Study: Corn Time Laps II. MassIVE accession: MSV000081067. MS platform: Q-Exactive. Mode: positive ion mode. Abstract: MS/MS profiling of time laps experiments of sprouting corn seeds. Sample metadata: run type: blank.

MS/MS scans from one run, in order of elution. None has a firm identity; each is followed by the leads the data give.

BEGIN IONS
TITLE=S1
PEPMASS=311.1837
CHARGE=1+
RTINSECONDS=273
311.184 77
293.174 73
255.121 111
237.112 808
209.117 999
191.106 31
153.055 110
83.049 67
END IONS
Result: Ion C17H27O5+, likely [M+H]+ of C17H26O5; structure open.
Annotated peaks: 311.184 = precursor | 293.174 = C17H25O4+ (H2O lost) | 255.121 = C13H19O5+ (C4H8 lost) | 237.112 = C13H17O4+ (C4H10O lost) | 209.117 = C12H17O3+ | 153.055 = C8H9O3+ | 83.049 = C5H7O+

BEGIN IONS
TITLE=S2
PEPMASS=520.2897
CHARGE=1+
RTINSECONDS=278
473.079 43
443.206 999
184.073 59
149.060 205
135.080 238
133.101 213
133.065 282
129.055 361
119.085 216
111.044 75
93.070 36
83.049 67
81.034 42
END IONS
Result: Ion C28H42NO8+, likely [M+NH4]+ of C28H38O8; structure open.
Annotated peaks: 443.206 = C25H31O7+ (C3H11NO lost) | 149.060 = C9H9O2+ | 135.080 = C9H11O+ | 133.101 = C10H13+ | 133.065 = C9H9O+ | 129.055 = C6H9O3+ | 119.085 = C9H11+ | 111.044 = C6H7O2+ | 83.049 = C5H7O+ | 81.034 = C5H5O+

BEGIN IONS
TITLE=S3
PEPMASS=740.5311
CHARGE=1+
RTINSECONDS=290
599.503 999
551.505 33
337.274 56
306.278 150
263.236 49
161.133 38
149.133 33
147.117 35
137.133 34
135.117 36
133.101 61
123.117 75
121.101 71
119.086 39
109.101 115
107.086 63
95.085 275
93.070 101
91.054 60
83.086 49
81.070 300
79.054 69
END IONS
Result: Small ions: 133.101 C10H13+, 123.117 C9H15+, 121.101 C9H13+, 109.101 C8H13+, 107.086 C8H11+, 95.085 C7H11+, 93.070 C7H9+, 91.054 C7H7+, 81.070 C6H9+, 79.054 C6H7+. Ranked ion formulas (unconfirmed): C41H74NO10+ 0.33.

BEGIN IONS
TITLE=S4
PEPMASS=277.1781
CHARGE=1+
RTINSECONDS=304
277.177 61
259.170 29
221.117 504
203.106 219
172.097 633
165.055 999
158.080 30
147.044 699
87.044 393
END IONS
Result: Likely 3,5-Di-tert-butyl-4-hydroxycinnamic acid, (E)-, CC(C)(C)c1cc(C=CC(=O)O)cc(C(C)(C)C)c1O (C17H24O3, [M+H]+). Class: Cinnamic acids and derivatives.
Possible structures for C17H24O3 [M+H]+ (probability): 3,5-Di-tert-butyl-4-hydroxycinnamic acid, (E)-, CC(C)(C)c1cc(C=CC(=O)O)cc(C(C)(C)C)c1O: 0.71 | something else: 0.29
Annotated peaks: 277.177 = precursor | 221.117 = C13H17O3+ from *c1cc(C=CC(=O)O)cc(C(C)(C)C)c1O | 203.106 = C13H15O2+ (C4H10O lost) | 165.055 = C9H9O3+ | 147.044 = C9H7O2+ coumaroyl acylium | 87.044 = C4H7O2+

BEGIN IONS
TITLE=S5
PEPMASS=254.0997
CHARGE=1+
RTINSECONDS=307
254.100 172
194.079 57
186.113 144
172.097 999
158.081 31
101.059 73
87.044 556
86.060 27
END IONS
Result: [M+Na]+ of C10H17NO5; best candidate, uncertain: 2-[acetyl(2-acetyloxyethyl)amino]ethyl acetate, CC(=O)OCCN(CCOC(C)=O)C(C)=O.
Possible structures for C10H17NO5 [M+Na]+ (probability): 2-[acetyl(2-acetyloxyethyl)amino]ethyl acetate, CC(=O)OCCN(CCOC(C)=O)C(C)=O: 0.65 | something else: 0.35
Annotated peaks: 254.100 = precursor | 194.079 = C8H13NNaO3+ (C2H4O2 lost) | 186.113 = C9H16NO3+ (CHNaO2 lost) | 172.097 = C8H14NO3+ (C2H3NaO2 lost) | 101.059 = C5H9O2+ | 87.044 = C4H7O2+

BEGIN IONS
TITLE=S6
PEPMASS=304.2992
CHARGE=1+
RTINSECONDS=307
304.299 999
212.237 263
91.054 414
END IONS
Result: [M]+ of C21H38N: Benzododecinium, CCCCCCCCCCCC[N+](C)(C)Cc1ccccc1, or an isomer much like it.
Possible structures for C21H38N [M]+ (probability): Benzododecinium, CCCCCCCCCCCC[N+](C)(C)Cc1ccccc1: 0.97 | something else: 0.03
Annotated peaks: 304.299 = precursor | 212.237 = C14H30N+ (C7H8 lost) | 91.054 = C7H7+

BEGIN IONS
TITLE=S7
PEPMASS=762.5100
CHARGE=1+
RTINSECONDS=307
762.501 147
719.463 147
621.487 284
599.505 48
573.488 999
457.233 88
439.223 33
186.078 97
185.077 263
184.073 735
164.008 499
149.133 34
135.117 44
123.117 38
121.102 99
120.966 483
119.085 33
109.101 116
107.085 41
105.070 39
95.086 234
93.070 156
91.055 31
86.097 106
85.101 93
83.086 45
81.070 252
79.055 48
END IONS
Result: Ion formula probably C41H74NNaO8P+. A better scan would help confirm this.
Annotated peaks: 762.501 = precursor | 719.463 = C39H69NaO8P+ (C2H5N lost) | 599.505 = C39H67O4+ | 164.008 = C2H8NNaO4P+ | 135.117 = C10H15+ | 121.102 = C9H13+ | 109.101 = C8H13+ | 107.085 = C8H11+ | 95.086 = C7H11+ | 93.070 = C7H9+ | 86.097 = C5H12N+ | 85.101 = C6H13+ | 83.086 = C6H11+ | 81.070 = C6H9+ | 79.055 = C6H7+

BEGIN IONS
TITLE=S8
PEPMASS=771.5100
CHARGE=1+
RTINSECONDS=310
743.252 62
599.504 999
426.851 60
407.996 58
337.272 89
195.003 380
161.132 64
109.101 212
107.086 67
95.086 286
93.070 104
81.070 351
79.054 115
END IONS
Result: Small ions: 161.132 C12H17+, 109.101 C8H13+, 107.086 C8H11+, 95.086 C7H11+, 93.070 C7H9+, 81.070 C6H9+, 79.054 C6H7+.

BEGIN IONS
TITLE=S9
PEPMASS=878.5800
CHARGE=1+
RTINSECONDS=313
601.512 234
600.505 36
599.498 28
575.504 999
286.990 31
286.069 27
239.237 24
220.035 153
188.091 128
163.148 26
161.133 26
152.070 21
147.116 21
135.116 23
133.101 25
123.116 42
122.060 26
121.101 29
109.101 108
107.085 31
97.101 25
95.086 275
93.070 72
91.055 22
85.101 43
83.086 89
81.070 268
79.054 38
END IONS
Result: [M+H]+ of C45H84NO13P; a weak lead is CCCCCC=CCC=CCCCCCCCC(=O)OC(COC(=O)CCCCCCCCCCCCCCC)COP(=O)(O)OCCNCC1(O)OCC(O)C(O)C1O or something close to it.
Possible structures for C45H84NO13P [M+H]+ (probability): CCCCCC=CCC=CCCCCCCCC(=O)OC(COC(=O)CCCCCCCCCCCCCCC)COP(=O)(O)OCCNCC1(O)OCC(O)C(O)C1O: 0.63 | something else: 0.37
Annotated peaks: 575.504 = C37H67O4+ | 188.091 = C8H14NO4+ | 123.116 = C9H15+ | 109.101 = C8H13+ | 95.086 = C7H11+ | 93.070 = C7H9+ | 85.101 = C6H13+ | 83.086 = C6H11+ | 81.070 = C6H9+

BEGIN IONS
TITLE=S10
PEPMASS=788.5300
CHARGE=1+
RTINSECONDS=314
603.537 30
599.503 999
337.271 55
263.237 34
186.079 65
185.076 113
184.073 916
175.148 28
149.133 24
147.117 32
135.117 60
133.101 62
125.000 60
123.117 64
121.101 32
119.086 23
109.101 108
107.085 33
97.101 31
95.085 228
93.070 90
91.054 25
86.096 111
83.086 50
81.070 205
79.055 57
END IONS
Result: Small ions: 135.117 C10H15+, 133.101 C10H13+, 123.117 C9H15+, 109.101 C8H13+, 95.085 C7H11+, 93.070 C7H9+, 86.096 C5H12N+, 81.070 C6H9+, 79.055 C6H7+.

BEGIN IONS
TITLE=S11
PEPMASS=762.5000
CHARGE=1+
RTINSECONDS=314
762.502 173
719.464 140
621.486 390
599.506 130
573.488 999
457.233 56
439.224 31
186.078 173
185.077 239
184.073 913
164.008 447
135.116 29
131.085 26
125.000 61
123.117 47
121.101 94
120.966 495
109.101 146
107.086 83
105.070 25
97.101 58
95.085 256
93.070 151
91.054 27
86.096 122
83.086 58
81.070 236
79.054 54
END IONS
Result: Ion formula probably C41H74NNaO8P+. A better scan would help confirm this.
Annotated peaks: 762.502 = precursor | 719.464 = C39H69NaO8P+ (C2H5N lost) | 599.506 = C39H67O4+ | 164.008 = C2H8NNaO4P+ | 123.117 = C9H15+ | 121.101 = C9H13+ | 109.101 = C8H13+ | 107.086 = C8H11+ | 97.101 = C7H13+ | 95.085 = C7H11+ | 93.070 = C7H9+ | 86.096 = C5H12N+ | 83.086 = C6H11+ | 81.070 = C6H9+ | 79.054 = C6H7+

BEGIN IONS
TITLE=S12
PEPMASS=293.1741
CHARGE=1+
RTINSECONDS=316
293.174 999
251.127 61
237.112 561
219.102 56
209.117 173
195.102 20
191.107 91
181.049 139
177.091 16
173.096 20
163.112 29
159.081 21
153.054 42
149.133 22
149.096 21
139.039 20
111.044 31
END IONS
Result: Ion C17H25O4+, likely [M+H]+ of C17H24O4; structure open.
Annotated peaks: 293.174 = precursor | 251.127 = C14H19O4+ (C3H6 lost) | 237.112 = C13H17O4+ (C4H8 lost) | 219.102 = C13H15O3+ (C4H10O lost) | 209.117 = C12H17O3+ (C5H8O lost) | 191.107 = C12H15O2+ | 181.049 = C9H9O4+ | 163.112 = C11H15O+ | 153.054 = C8H9O3+ | 111.044 = C6H7O2+

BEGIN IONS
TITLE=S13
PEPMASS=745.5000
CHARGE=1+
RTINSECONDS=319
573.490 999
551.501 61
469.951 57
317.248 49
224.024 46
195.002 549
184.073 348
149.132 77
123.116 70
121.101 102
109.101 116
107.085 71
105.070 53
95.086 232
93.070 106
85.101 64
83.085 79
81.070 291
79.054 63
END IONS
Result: Ranked ion formulas (unconfirmed): C38H75NaO10P+ 0.55. Top candidate: [M+Na]+ of C38H75O10P. Under C38H75NaO10P+: fragments: 573.490 C37H65O4+, 317.248 C21H33O2+, 195.002 C3H9NaO6P+, 149.132 C11H17+, 123.116 C9H15+, 121.101 C9H13+, 109.101 C8H13+, 107.085 C8H11+, 105.070 C8H9+, 95.086 C7H11+, 93.070 C7H9+, 85.101 C6H13+, 83.085 C6H11+, 81.070 C6H9+, 79.054 C6H7+.

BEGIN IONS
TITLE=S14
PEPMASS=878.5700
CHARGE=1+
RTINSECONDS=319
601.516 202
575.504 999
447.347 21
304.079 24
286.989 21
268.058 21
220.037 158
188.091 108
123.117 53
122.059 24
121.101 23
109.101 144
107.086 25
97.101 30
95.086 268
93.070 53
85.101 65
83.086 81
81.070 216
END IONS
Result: [M+H]+ of C45H84NO13P; a weak lead is CCCCCC=CCC=CCCCCCCCC(=O)OC(COC(=O)CCCCCCCCCCCCCCC)COP(=O)(O)OCCNCC1(O)OCC(O)C(O)C1O or something close to it. A better scan would help confirm this.
Possible structures for C45H84NO13P [M+H]+ (probability): CCCCCC=CCC=CCCCCCCCC(=O)OC(COC(=O)CCCCCCCCCCCCCCC)COP(=O)(O)OCCNCC1(O)OCC(O)C(O)C1O: 0.59 | something else: 0.41
Annotated peaks: 601.516 = C39H69O4+ | 575.504 = C37H67O4+ | 220.037 = C7H11NO5P+ | 188.091 = C8H14NO4+ | 123.117 = C9H15+ | 109.101 = C8H13+ | 95.086 = C7H11+ | 93.070 = C7H9+ | 85.101 = C6H13+ | 83.086 = C6H11+ | 81.070 = C6H9+

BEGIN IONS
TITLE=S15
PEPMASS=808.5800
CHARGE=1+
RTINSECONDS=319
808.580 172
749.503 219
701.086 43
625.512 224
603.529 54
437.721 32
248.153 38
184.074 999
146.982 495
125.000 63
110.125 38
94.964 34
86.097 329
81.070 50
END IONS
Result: Ion formula probably C44H84NNaO8P+.
Annotated peaks: 808.580 = precursor | 146.982 = C2H5NaO4P+ | 86.097 = C5H12N+ | 81.070 = C6H9+

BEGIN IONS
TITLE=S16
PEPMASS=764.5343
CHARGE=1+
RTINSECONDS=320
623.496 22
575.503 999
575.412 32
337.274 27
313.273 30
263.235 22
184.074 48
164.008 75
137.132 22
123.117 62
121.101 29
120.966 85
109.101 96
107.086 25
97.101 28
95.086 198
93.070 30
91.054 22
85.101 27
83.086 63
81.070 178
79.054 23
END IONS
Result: Small ions: 123.117 C9H15+, 109.101 C8H13+, 95.086 C7H11+, 83.086 C6H11+, 81.070 C6H9+.

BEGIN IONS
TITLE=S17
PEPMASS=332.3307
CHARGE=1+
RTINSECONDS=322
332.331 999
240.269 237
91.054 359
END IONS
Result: [M]+ of C23H42N: Benzyl-dimethyl-tetradecylammonium, CCCCCCCCCCCCCC[N+](C)(C)Cc1ccccc1, or an isomer much like it.
Possible structures for C23H42N [M]+ (probability): Benzyl-dimethyl-tetradecylammonium, CCCCCCCCCCCCCC[N+](C)(C)Cc1ccccc1: 0.97 | something else: 0.03
Annotated peaks: 332.331 = precursor | 240.269 = C16H34N+ (C7H8 lost) | 91.054 = C7H7+

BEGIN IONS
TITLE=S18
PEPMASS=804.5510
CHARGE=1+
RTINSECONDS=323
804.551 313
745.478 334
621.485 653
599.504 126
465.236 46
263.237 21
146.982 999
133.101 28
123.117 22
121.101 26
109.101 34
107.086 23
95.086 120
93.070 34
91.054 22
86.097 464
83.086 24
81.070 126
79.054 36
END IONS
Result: A weak lead: PC 36:4, C44H80NO8P, [M+Na]+.
Annotated peaks: 804.551 = precursor | 745.478 = C41H71NaO8P+ (C3H9N lost) | 146.982 = C2H5NaO4P+ | 95.086 = C7H11+ | 86.097 = C5H12N+ | 81.070 = C6H9+

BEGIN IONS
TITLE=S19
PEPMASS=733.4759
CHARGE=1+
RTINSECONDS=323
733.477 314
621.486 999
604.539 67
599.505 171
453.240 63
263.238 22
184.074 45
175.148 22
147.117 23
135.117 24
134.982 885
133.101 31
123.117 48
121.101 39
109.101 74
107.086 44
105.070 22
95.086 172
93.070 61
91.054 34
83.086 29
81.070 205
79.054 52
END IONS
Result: [M+Na]+ of C40H71O8P; a weak lead is CCCCCC=CCC=CCCCCCCCC(=O)OCC(COP(=O)(O)OC)OC(=O)CCCCCCCC=CCC=CCCCCC or something close to it.
Possible structures for C40H71O8P [M+Na]+ (probability): CCCCCC=CCC=CCCCCCCCC(=O)OCC(COP(=O)(O)OC)OC(=O)CCCCCCCC=CCC=CCCCCC: 0.62 | CCC=CCC=CCC=CCCCCCCCCCC(=O)OC(COC(=O)CCCCCCCC=CCCCCCC)COP(=O)(O)OC: 0.04 | something else: 0.34
Annotated peaks: 733.477 = precursor | 134.982 = CH5NaO4P+ | 123.117 = C9H15+ | 109.101 = C8H13+ | 107.086 = C8H11+ | 95.086 = C7H11+ | 93.070 = C7H9+ | 81.070 = C6H9+ | 79.054 = C6H7+
